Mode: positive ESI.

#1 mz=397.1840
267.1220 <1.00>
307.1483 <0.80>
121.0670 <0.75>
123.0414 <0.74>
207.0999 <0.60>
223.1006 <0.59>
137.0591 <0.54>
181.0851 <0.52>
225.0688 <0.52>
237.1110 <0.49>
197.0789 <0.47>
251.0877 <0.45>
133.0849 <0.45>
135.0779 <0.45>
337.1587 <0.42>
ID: Tentative composition C18H30NaO8+. A better scan would help confirm this. Elutes at 11.1 min.

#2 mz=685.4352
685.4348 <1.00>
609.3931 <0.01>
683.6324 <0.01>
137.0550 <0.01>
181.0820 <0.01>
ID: Tentative composition C42H63NaO4P+. Another ion of the same compound would help confirm this. Elutes at 10.9 min.

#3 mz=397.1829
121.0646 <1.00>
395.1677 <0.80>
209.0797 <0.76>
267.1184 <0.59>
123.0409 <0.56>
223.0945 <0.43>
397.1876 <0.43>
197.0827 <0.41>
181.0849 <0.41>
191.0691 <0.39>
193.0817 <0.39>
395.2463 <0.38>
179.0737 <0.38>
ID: Tentative composition C18H30NaO8+. A better scan would help confirm this. Elutes at 11.9 min.

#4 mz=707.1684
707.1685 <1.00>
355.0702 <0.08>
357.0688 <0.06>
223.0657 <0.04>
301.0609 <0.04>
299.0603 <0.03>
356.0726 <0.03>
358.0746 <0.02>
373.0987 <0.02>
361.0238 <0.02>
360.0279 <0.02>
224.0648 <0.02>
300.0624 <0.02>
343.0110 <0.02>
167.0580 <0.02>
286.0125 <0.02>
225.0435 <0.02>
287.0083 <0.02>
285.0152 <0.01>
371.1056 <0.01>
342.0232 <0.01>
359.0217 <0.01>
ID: Reads as siloxane background ion. A better scan would help confirm this. Confidence 0.93. Elutes at 9.3 min.

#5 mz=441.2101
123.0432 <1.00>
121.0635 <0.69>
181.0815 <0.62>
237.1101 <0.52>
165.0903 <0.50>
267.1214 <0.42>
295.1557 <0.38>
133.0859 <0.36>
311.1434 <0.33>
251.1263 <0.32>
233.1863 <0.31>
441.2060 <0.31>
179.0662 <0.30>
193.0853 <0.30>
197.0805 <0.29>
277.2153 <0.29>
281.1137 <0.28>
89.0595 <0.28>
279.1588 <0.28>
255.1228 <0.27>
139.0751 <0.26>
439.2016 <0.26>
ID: Small ions: 133.0859 C6H13O3+, 89.0595 C4H9O2+. Often a marker: 133.0859 (polyethylene glycol unit), 89.0595 (polyethylene glycol unit); isomers are possible. Elutes at 10.2 min.

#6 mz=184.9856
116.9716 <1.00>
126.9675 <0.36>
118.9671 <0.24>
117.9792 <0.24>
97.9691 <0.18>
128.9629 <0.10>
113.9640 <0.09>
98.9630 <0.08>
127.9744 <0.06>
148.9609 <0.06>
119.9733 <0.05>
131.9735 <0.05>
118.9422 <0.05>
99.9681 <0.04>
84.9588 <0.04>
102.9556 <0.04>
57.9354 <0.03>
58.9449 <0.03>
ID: Reads as inorganic or metal-containing ion. Confidence 0.80. Elutes at 12.2 min.

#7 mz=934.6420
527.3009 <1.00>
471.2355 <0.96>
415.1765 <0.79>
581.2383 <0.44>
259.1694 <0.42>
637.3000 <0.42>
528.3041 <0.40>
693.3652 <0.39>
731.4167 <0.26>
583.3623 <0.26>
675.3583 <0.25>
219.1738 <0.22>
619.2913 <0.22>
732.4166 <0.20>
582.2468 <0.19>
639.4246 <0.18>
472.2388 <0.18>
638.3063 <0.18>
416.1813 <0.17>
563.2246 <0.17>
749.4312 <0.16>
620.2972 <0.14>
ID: Tentatively CC(C)(C)c1cc(CCC(=O)OCC(CO)(COC(=O)CCc2cc(C(C)(C)C)c(O)c(C(C)(C)C)c2)COC(=O)CCc2cc(C(C)(C)C)c(O)c(C(C)(C)C)c2)cc(C(C)(C)C)c1O (C56H84O10, [M+NH4]+). A better scan would help confirm this. Confidence 0.64. Elutes at 9.4 min.
Candidates for C56H84O10 [M+NH4]+, with the chance of each: CC(C)(C)c1cc(CCC(=O)OCC(CO)(COC(=O)CCc2cc(C(C)(C)C)c(O)c(C(C)(C)C)c2)COC(=O)CCc2cc(C(C)(C)C)c(O)c(C(C)(C)C)c2)cc(C(C)(C)C)c1O, p=64%; none of these, p=36%
Annotated peaks: 219.1738 C15H23O+; 259.1694 C17H23O2+; 415.1765 C23H27O7+; 527.3009 C31H43O7+; 581.2383 C32H37O10+; 582.2468 C32H38O10+•; 583.3623 C35H51O7+; 620.2972 C36H44O9+•; 637.3000 C36H45O10+; 639.4246 C39H59O7+; 693.3652 C40H53O10+

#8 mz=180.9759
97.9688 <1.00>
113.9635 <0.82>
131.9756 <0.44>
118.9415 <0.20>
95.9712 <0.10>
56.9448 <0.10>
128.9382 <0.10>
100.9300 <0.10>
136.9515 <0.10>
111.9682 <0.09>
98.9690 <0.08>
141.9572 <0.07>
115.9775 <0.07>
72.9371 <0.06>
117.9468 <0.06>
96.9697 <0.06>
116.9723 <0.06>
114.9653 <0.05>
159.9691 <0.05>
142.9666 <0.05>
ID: Reads as inorganic or metal-containing ion. Confidence 0.80. Elutes at 12.2 min.

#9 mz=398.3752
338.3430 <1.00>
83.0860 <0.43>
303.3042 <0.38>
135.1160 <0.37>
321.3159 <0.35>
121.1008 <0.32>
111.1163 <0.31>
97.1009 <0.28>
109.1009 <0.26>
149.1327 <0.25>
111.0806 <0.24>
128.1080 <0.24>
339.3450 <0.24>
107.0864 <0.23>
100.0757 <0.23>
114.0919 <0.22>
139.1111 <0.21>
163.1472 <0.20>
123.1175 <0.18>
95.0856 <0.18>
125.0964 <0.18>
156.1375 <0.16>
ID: Small ions: 149.1327 C11H17+, 125.0964 C8H13O+, 121.1008 C9H13+, 114.0919 C6H12NO+, 111.1163 C8H15+, 111.0806 C7H11O+, 109.1009 C8H13+, 100.0757 C5H10NO+, 97.1009 C7H13+, 95.0856 C7H11+, 83.0860 C6H11+. Formula candidates: C23H48N3O2+, score 0.12. Elutes at 9.1 min.

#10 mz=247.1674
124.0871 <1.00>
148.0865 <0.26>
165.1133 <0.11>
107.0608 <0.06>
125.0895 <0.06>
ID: Tentative composition C12H19N6+. Confidence 0.74. Elutes at 12.1 min.
Annotated peaks: 107.0608 C6H7N2+; 124.0871 C6H10N3+; 148.0865 C8H10N3+ (C4H9N3 lost); 165.1133 C8H13N4+ (C4H6N2 lost)

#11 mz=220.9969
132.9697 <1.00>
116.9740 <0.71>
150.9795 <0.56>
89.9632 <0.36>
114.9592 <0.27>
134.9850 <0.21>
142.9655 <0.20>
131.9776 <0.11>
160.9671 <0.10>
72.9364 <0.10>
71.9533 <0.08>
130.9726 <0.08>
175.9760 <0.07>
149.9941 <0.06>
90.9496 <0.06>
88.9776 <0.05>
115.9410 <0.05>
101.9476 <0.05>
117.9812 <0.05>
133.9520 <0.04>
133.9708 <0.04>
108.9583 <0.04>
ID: Reads as inorganic or metal-containing ion. Confidence 0.80. Elutes at 12.3 min.

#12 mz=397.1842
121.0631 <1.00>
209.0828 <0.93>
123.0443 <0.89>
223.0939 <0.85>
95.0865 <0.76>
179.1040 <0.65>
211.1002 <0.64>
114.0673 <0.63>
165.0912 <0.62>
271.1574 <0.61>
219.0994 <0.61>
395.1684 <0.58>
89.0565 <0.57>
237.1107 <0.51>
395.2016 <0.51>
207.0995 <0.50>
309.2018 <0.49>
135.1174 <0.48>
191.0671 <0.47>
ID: Likely formula C18H30O8 ([M+Na]+, ion C18H30NaO8+). A better scan would help confirm this. Confidence 0.86. Elutes at 10.1 min.
Annotated peaks: 95.0865 C7H11+; 121.0631 C6H10NaO+; 123.0443 C7H7O2+; 135.1174 C10H15+; 165.0912 C10H13O2+; 179.1040 C9H16NaO2+; 191.0671 C9H12NaO3+; 207.0995 C10H16NaO3+; 219.0994 C11H16NaO3+; 223.0939 C10H16NaO4+; 237.1107 C11H18NaO4+

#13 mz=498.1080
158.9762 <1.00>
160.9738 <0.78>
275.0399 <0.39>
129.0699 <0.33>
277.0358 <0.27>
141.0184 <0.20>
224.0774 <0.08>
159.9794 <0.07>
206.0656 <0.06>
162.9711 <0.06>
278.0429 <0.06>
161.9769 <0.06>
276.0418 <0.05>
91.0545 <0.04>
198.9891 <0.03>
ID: Tentative composition C23H26Cl2NO7+. Confidence 0.59. Elutes at 5.4 min.
Candidates for C23H25Cl2NO7 [M+H]+, with the chance of each: CN(OC1OC(C(=O)O)C(O)C(O)C1O)C1CCC(c2ccc(Cl)c(Cl)c2)c2ccccc21, p=9%; CON(C1CCC(c2ccc(Cl)c(Cl)c2)c2ccccc21)C1OC(C(=O)O)C(O)C(O)C1O (in silico), p=7%; none of these, p=84%
Annotated peaks: 91.0545 C7H7+; 129.0699 C10H9+; 141.0184 C6H5O4+; 158.9762 C7H5Cl2+; 162.9711 C6H5Cl2O+; 206.0656 C7H12NO6+; 224.0774 C7H14NO7+; 275.0399 C16H13Cl2+; 277.0358 C10H12ClNO6+•; 278.0429 C10H13ClNO6+

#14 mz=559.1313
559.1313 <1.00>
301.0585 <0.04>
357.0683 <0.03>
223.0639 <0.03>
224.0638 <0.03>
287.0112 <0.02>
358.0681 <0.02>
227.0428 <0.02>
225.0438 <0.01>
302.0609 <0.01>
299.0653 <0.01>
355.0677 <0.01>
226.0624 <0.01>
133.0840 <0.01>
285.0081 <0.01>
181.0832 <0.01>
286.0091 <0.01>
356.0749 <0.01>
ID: Likely formula C25H26N4O7S2 ([M+H]+, ion C25H27N4O7S2+). A better scan would help confirm this. Confidence 0.77. Elutes at 8.3 min.
Candidates for C25H26N4O7S2 [M+H]+, with the chance of each: COc1cccc(C=NNC(=O)C2CN(S(=O)(=O)c3ccccc3)CCN2S(=O)(=O)c2ccccc2)c1O, p=34%; COc1cc(C=NNC(=O)C2CN(S(=O)(=O)c3ccccc3)CCN2S(=O)(=O)c2ccccc2)ccc1O, p=5%; none of these, p=61%
Annotated peaks: 181.0832 C6H17N2S2+; 227.0428 C8H11N4S2+; 301.0585 C14H13N4S2+; 356.0749 C22H14NO2S+; 559.1313 C25H27N4O7S2+ precursor

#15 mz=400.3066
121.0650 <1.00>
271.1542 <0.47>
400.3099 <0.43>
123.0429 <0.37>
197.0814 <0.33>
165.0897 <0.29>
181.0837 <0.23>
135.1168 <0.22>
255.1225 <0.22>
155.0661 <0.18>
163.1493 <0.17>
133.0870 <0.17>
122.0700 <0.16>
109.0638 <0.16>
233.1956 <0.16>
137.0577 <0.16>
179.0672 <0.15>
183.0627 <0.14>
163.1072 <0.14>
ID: Tentative composition C22H42NO5+. A better scan would help confirm this. Elutes at 10.4 min.

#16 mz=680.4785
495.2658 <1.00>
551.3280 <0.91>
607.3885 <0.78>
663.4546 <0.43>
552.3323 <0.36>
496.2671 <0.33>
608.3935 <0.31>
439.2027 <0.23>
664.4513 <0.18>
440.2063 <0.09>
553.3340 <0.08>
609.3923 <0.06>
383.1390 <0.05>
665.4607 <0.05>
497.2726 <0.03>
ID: Likely Tris(2,4-di-tert-butylphenyl)phosphate, CC(C)(C)c1ccc(OP(=O)(Oc2ccc(C(C)(C)C)cc2C(C)(C)C)Oc2ccc(C(C)(C)C)cc2C(C)(C)C)c(C(C)(C)C)c1 (C42H63O4P, [M+NH4]+). Confidence 0.84. Elutes at 10.9 min.
Candidates for C42H63O4P [M+NH4]+, with the chance of each: Tris(2,4-di-tert-butylphenyl)phosphate, CC(C)(C)c1ccc(OP(=O)(Oc2ccc(C(C)(C)C)cc2C(C)(C)C)Oc2ccc(C(C)(C)C)cc2C(C)(C)C)c(C(C)(C)C)c1, p=84%; none of these, p=16%
Annotated peaks: 439.2027 C26H32O4P+; 495.2658 C30H40O4P+; 551.3280 C34H48O4P+; 663.4546 C42H64O4P+ (NH3 lost); 664.4513 C41H63NO4P+ (CH4 lost)

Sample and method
Organism: Homo sapiens
Acquired on: maXis
Material: urine
Treatment: storage in freezer for 3 months
Study: Urine Storage Study 5.16.22
Accession: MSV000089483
